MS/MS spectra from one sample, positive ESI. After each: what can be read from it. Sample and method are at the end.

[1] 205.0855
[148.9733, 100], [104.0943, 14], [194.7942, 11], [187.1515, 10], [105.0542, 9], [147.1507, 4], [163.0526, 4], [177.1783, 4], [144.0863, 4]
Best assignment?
Ion formula probably C12H13O3+. A better scan would help confirm this. Much of the strong signal is not assigned to this ion. RT = 8.6 min

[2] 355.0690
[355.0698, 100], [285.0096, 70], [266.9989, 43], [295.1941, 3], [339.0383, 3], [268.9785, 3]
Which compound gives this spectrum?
Reads as siloxane background ion. RT = 8.5 min

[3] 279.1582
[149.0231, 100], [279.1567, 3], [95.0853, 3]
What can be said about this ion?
Tentatively Dibutyl phthalate, CCCCOC(=O)c1ccccc1C(=O)OCCCC or a related isomer (C16H22O4, [M+H]+). Likely class: Benzene and substituted derivatives. RT = 8.6 min.
Chance of each structure for C16H22O4 [M+H]+: Dibutyl phthalate, CCCCOC(=O)c1ccccc1C(=O)OCCCC: 0.52; Diisobutyl phthalate, CC(C)COC(=O)c1ccccc1C(=O)OCC(C)C: 0.07; MEHP, CCCCC(CC)COC(=O)c1ccccc1C(=O)O: 0.05; not listed: 0.36

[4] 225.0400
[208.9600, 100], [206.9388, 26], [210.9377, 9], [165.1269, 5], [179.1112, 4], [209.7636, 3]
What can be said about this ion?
Reads as inorganic or metal-containing ion. RT = 8.7 min

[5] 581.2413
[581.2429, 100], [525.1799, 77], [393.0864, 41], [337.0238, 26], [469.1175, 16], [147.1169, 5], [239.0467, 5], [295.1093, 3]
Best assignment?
Tentative formulas, best first: C29H43O8P2+ (score 0.24, explains 100%). Mass differences fit C4H8 to 525.1799. Small ions: 147.1169 C11H15+. RT = 8.1 min

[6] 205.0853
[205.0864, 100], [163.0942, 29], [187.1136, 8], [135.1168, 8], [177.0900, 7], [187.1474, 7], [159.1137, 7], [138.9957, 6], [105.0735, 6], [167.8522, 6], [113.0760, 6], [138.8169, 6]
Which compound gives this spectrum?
Ion formula probably C12H13O3+. A better scan would help confirm this. RT = 8.4 min

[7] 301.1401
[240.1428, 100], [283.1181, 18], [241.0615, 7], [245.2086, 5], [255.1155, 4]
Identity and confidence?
The ion is C16H22NaO4+. Another ion of the same compound would help confirm this. RT = 8.5 min

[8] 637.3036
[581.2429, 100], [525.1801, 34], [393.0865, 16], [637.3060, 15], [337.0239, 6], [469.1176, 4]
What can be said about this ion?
Ion formula probably C33H51O8P2+. Another ion of the same compound would help confirm this. RT = 8.1 min

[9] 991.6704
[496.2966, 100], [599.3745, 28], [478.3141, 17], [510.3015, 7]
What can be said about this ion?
The ion is C48H101N2O14P2+. A better scan would help confirm this. RT = 7.7 min

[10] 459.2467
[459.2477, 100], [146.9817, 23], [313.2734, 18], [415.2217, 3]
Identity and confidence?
Tentatively C=COP(=O)(O)OCC(O)COC(=O)CCCCCCCCCCCCCCC or a related isomer (C21H41O7P, [M+Na]+). Likely class: Glycerophospholipids. RT = 7.6 min.
Chance of each structure for C21H41O7P [M+Na]+: C=COP(=O)(O)OCC(O)COC(=O)CCCCCCCCCCCCCCC: 0.25; CCCCCCCCCCCCCCCC(=O)OCC(O)COP1(=O)OCCO1 (in silico): 0.10; not listed: 0.65

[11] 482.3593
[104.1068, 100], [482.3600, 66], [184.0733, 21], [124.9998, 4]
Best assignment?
Probably LPC O-16:0, C24H52NO6P, as [M+H]+. RT = 8.2 min

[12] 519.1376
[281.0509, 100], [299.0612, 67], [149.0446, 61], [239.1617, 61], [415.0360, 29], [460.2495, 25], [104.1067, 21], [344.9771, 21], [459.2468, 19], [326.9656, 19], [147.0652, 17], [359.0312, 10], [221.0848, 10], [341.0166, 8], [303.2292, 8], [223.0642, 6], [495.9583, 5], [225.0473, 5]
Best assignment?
Small ions: 149.0446 C5H9O5+, 147.0652 C6H11O4+, 104.1067 C5H14NO+. RT = 8.7 min

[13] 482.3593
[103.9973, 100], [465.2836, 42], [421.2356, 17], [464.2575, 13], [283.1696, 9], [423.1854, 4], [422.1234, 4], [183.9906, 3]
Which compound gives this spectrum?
The ion is C24H53NO6P+. A better scan would help confirm this. RT = 8.4 min

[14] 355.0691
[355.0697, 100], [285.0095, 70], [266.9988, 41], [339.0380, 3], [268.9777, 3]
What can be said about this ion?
Reads as siloxane background ion. RT = 8.7 min

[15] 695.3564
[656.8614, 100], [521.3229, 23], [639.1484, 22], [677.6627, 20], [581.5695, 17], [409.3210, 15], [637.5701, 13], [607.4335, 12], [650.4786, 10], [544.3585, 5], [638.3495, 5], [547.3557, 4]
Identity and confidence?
Ion formula probably C35H57N2O8P2+. Another ion of the same compound would help confirm this. Much of the strong signal is not assigned to this ion. RT = 7.8 min

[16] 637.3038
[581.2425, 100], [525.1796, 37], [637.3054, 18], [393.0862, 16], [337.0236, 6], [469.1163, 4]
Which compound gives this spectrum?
Tentative formulas, best first: C27H50NaO15+ (score 0.26, explains 100%). Mass differences fit C4H8 to 581.2425. RT = 8.3 min

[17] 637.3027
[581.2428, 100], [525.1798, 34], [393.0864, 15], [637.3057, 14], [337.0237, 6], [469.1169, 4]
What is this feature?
Ion formula probably C33H51O8P2+. Another ion of the same compound would help confirm this. RT = 8.0 min

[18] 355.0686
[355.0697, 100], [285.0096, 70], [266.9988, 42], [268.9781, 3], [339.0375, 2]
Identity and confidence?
Reads as siloxane background ion. RT = 7.8 min

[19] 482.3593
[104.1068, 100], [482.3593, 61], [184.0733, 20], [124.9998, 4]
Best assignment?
Probably LPC O-16:0, C24H52NO6P, as [M+H]+. RT = 8.3 min

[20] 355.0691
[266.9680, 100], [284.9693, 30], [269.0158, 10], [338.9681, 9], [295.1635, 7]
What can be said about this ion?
Reads as siloxane background ion. A better scan would help confirm this. RT = 8.7 min

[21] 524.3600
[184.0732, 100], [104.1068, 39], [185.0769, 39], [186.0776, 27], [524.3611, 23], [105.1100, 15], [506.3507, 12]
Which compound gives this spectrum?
Ion formula probably C26H53NO7P+. What was isolated is the M+2 isotope of that ion. RT = 7.7 min

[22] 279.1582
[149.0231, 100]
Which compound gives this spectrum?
Tentatively Dibutyl phthalate, CCCCOC(=O)c1ccccc1C(=O)OCCCC or a related isomer (C16H22O4, [M+H]+). Likely class: Benzene and substituted derivatives. RT = 8.2 min.
Chance of each structure for C16H22O4 [M+H]+: Dibutyl phthalate, CCCCOC(=O)c1ccccc1C(=O)OCCCC: 0.52; Diisobutyl phthalate, CC(C)COC(=O)c1ccccc1C(=O)OCC(C)C: 0.07; MEHP, CCCCC(CC)COC(=O)c1ccccc1C(=O)O: 0.05; not listed: 0.36

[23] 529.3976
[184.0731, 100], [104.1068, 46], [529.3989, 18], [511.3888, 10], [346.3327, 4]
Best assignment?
Tentative formulas, best first: C32H53N2O4+ (score 0.84, explains 89%); C25H58N2O7P+ (score 0.08, explains 88%). Top candidate: [M+H]+ of C32H52N2O4. Small ions: 104.1068 C5H14NO+. RT = 7.9 min

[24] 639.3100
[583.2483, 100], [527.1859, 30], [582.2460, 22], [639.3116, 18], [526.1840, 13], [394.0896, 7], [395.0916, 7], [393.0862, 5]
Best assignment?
Tentative formulas, best first: C31H47N2O12+ (score 0.22, explains 68%). Mass differences fit C4H8 to 583.2483. RT = 8.0 min

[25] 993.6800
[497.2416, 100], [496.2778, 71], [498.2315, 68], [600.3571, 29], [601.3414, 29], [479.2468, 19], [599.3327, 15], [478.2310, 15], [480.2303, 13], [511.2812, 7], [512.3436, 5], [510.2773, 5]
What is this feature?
Ion formula probably C48H101N2O14P2+. What was isolated is the M+2 isotope of that ion. RT = 7.6 min

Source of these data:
Organism: Homo sapiens
Instrument: LTQ Velos ETD
Preparation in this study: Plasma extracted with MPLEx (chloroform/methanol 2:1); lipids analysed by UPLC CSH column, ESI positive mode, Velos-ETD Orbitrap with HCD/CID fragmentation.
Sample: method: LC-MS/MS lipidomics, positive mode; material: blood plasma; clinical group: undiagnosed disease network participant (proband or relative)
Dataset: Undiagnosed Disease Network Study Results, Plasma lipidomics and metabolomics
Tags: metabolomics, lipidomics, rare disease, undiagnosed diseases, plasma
